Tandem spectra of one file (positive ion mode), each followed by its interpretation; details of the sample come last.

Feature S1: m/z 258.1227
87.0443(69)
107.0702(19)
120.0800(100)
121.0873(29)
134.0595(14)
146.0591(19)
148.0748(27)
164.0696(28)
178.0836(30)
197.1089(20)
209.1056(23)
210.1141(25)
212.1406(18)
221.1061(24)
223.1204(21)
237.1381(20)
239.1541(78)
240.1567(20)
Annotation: Fragments with one fitting formula: 120.0800 C8H10N+, 107.0702 C4H11O3+, 87.0443 C4H7O2+. Formula: undetermined. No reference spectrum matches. Elutes at 85 s.

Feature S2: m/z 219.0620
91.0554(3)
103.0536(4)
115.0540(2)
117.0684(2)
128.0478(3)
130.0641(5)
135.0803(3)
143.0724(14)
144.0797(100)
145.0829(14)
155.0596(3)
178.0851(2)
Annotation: Composition C10H12NaO4+; not identified further. This ion alone may not settle the call. Some main peaks are unassigned, so the spectrum may be mixed. Elutes at 94 s.

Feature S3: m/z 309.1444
116.0743(3)
151.0623(2)
166.0854(100) C9H12NO2+
167.0897(11)
263.1378(11) C14H19N2O3+
309.1455(18) C15H21N2O5+ (precursor)
Annotation: Ion C15H21N2O5+, likely [M+H]+ of C15H20N2O5; structure open. Elutes at 102 s.

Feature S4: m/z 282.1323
160.0728(6)
178.0867(5)
180.0996(6)
206.0816(15) C11H12NO3+
220.0961(81) C12H14NO3+
221.1009(7)
238.1065(100) C12H16NO4+
239.1100(11)
Annotation: Ion formula probably C14H20NO5+. Elutes at 124 s.

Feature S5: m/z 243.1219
81.0321(5) C5H5O+
81.0706(7)
91.0547(6) C7H7+
93.0693(7) C7H9+
95.0845(10) C7H11+
105.0705(17)
109.0642(40) C7H9O+
111.0791(8) C7H11O+
123.0770(12)
125.0583(32) C7H9O2+
133.0650(16) C9H9O+
137.0588(31)
149.0573(11)
151.0766(8)
153.0910(7) C9H13O2+
155.0688(100) C8H11O3+
169.0848(6) C9H13O3+
183.1018(24) C10H15O3+
Annotation: Ion C12H19O5+, likely [M+H]+ of C12H18O5; structure open. Elutes at 129 s.

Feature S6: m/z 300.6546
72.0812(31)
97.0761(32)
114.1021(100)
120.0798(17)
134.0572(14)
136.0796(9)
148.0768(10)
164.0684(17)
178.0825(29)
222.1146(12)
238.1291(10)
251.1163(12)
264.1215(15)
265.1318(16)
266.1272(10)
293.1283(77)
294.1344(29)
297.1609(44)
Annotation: Fragments with one fitting formula: 97.0761 C5H9N2+, 72.0812 C4H10N+. Formula: undetermined. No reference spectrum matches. Elutes at 134 s.

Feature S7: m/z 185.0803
79.0540(3)
91.0534(16) C7H7+
93.0693(21) C7H9+
95.0483(3)
97.0655(12)
103.0535(4) C8H7+
105.0443(6)
107.0485(4)
121.0640(100) C8H9O+
122.0680(10)
Annotation: Ion C9H13O4+, likely [M+H]+ of C9H12O4; structure open. Elutes at 146 s.

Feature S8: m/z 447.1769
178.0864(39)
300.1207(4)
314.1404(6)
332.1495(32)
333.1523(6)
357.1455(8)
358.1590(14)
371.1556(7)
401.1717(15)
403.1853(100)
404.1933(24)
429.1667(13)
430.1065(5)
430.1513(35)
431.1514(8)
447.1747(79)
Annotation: Losses from the precursor: CO2 to 403.1853. Formula candidates: C17H32N2NaO8S+ 0.23. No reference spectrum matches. Elutes at 160 s.

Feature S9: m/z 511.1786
114.1032(3)
229.1107(3)
249.0722(100) C11H14NaO5+
250.0765(15)
251.0872(42) C11H16NaO5+
267.0835(38)
268.0865(4)
269.0988(27) C11H18NaO6+
Annotation: Ion formula probably C22H32NaO12+. Elutes at 169 s.

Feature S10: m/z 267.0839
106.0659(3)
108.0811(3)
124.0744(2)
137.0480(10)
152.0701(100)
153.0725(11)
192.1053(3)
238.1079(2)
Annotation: Formula: undetermined. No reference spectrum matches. Elutes at 170 s.

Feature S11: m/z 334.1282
87.0439(22) C4H7O2+
91.0539(28) C7H7+
106.0648(17) C7H8N+
114.1016(28)
119.0483(30) C8H7O+
120.0804(10) C8H10N+
121.0859(8) C5H13O3+
137.0599(100)
138.0622(9)
167.0885(14)
192.0995(45)
227.1505(20)
242.1180(12) C15H16NO2+
253.1322(14)
297.1244(12)
315.1349(18)
323.1052(10)
328.1527(11)
Annotation: Ion C17H20NO6+, likely [M+H]+ of C17H19NO6; structure open. Elutes at 179 s.

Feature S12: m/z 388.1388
87.0442(14) C4H7O2+
137.0599(9)
210.0532(7) C13H8NO2+
226.0842(5) C14H12NO2+
227.0545(11) C10H11O6+
236.0890(6)
242.0797(25) C14H12NO3+
243.0866(8) C11H15O6+
254.1015(8) C12H16NO5+
255.0506(6)
270.0753(75) C15H12NO4+
271.0786(17)
272.0544(7) C14H10NO5+
285.0776(5)
288.0857(15) C15H14NO5+
302.1019(100) C16H16NO5+
303.1046(19)
388.1390(96) C20H22NO7+ (precursor)
Annotation: Ion formula probably C20H22NO7+. Elutes at 181 s.

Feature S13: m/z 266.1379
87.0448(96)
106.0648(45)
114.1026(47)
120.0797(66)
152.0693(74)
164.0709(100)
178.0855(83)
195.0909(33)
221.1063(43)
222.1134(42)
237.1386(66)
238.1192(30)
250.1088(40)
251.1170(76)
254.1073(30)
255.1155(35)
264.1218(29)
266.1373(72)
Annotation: Ion formula probably C14H20NO4+. Elutes at 183 s.

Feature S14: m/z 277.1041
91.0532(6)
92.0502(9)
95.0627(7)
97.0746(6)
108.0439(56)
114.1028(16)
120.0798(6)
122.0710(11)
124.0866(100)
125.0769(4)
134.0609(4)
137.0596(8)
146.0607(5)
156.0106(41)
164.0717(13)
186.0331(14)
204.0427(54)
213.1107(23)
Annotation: Fragments with one fitting formula: 120.0798 C8H10N+, 91.0532 C7H7+. Formula: undetermined. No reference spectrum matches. Elutes at 184 s.

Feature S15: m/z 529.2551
178.0860(16) C10H12NO2+
192.1002(4)
264.1221(100) C14H18NO4+
265.1260(15)
266.1363(9) C14H20NO4+
277.1012(4)
278.1388(8) C15H20NO4+
290.1388(3)
301.0724(6)
325.1562(3)
357.1837(3)
443.2160(23) C24H31N2O6+
444.2201(7)
485.2618(14) C27H37N2O6+
486.2691(6)
497.2278(3)
511.2476(3)
529.2532(67) C28H37N2O8+ (precursor)
Annotation: Ion formula probably C28H37N2O8+. Elutes at 185 s.

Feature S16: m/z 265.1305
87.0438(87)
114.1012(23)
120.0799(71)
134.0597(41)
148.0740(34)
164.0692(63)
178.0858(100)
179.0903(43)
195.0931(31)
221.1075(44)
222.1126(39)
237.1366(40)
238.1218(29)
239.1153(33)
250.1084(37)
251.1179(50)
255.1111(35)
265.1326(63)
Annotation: Fragments with one fitting formula: 120.0799 C8H10N+, 114.1012 C5H12N3+, 87.0438 C4H7O2+. Formula: undetermined. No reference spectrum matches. Elutes at 186 s.

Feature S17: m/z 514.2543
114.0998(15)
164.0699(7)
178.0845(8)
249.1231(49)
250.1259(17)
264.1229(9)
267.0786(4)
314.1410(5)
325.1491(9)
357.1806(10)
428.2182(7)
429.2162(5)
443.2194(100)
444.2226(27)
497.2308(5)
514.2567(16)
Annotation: Formula candidates: C27H36N3O7+ 0.31. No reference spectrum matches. Elutes at 188 s.

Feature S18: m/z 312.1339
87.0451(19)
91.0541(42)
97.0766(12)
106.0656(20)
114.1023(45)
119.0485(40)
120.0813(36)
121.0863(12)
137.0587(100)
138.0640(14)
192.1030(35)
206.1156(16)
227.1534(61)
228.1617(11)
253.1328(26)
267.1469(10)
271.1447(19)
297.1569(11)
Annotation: Fragments with one fitting formula: 120.0813 C8H10N+, 106.0656 C7H8N+, 97.0766 C5H9N2+, 91.0541 C7H7+. Formula: undetermined. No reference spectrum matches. Elutes at 189 s.

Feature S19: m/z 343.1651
114.1012(13)
119.0498(8)
120.0814(10)
121.0637(13) C8H9O+
137.0584(56)
154.0492(8) C7H8NO3+
164.0700(14)
166.0854(35) C9H12NO2+
210.1115(100) C11H16NO3+
239.1536(8) C16H19N2+
267.1001(10) C17H15O3+
267.1483(25) C17H19N2O+
279.1175(8)
281.1155(8) C18H17O3+
293.1280(15) C18H17N2O2+
311.1355(9) C18H19N2O3+
325.1530(14) C19H21N2O3+
343.1699(14)
Annotation: Ion C19H23N2O4+, likely [M+H]+ of C19H22N2O4; structure open. Elutes at 191 s.
Ranked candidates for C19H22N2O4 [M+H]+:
21% COc1cccc(C=NCCCN=Cc2cccc(OC)c2O)c1O
79% other

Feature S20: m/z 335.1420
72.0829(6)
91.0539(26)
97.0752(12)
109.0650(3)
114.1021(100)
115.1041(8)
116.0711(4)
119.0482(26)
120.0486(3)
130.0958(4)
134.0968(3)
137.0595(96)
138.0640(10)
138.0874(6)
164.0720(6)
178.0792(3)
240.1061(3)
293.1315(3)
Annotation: Fragments with one fitting formula: 97.0752 C5H9N2+, 91.0539 C7H7+. Formula: undetermined. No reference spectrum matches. Elutes at 194 s.

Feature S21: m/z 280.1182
87.0448(5)
91.0535(3)
97.0753(3)
108.0439(6) C6H6NO+
114.1024(7)
120.0812(7) C8H10N+
124.0864(12)
148.0751(10) C9H10NO+
156.0107(7)
166.0852(100) C9H12NO2+
167.0893(9)
178.0865(3)
179.0913(3)
194.1154(13) C11H16NO2+
204.0440(5)
250.1067(4) C13H16NO4+
252.1234(14) C13H18NO4+
253.1284(4)
Annotation: Ion C14H18NO5+, likely [M+H]+ of C14H17NO5; structure open. Elutes at 194 s.

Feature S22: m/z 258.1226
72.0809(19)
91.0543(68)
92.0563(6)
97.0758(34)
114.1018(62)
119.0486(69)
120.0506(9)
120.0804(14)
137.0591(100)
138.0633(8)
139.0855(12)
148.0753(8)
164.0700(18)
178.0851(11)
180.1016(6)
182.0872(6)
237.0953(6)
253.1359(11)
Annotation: Fragments with one fitting formula: 120.0804 C8H10N+, 97.0758 C5H9N2+, 91.0543 C7H7+, 72.0809 C4H10N+. Formula: undetermined. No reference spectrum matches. Elutes at 195 s.

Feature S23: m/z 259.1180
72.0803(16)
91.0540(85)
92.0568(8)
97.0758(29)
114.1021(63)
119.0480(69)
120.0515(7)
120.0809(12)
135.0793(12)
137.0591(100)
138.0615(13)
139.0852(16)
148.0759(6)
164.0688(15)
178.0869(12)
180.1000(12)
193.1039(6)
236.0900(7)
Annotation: Fragments with one fitting formula: 120.0809 C8H10N+, 97.0758 C5H9N2+, 91.0540 C7H7+, 72.0803 C4H10N+. Formula: undetermined. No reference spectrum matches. Elutes at 195 s.

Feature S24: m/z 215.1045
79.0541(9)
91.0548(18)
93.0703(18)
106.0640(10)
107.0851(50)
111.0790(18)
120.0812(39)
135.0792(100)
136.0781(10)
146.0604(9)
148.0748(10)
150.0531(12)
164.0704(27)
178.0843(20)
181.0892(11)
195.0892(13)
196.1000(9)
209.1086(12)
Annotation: Fragments with one fitting formula: 120.0812 C8H10N+, 107.0851 C8H11+, 106.0640 C7H8N+, 93.0703 C7H9+, 91.0548 C7H7+, 79.0541 C6H7+. Formula: undetermined. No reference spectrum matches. Elutes at 196 s.

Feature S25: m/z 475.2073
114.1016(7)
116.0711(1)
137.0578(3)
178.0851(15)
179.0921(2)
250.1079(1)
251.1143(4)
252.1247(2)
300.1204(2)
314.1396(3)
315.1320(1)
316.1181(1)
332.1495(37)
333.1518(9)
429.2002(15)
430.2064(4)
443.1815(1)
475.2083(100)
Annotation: Losses from the precursor: CH2O2 to 429.2002. Fragments with one fitting formula: 114.1016 C5H12N3+. Formula: undetermined. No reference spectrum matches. Elutes at 199 s.

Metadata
Source given for the study: food metagenome
MS platform: maXis
Material: tomato cherry tomato sauce
Food source: plant
Method: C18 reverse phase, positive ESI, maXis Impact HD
Extract: ethanol-water (19:1)
Project: GFOP - Food - Italy - Italy plate2
Accession: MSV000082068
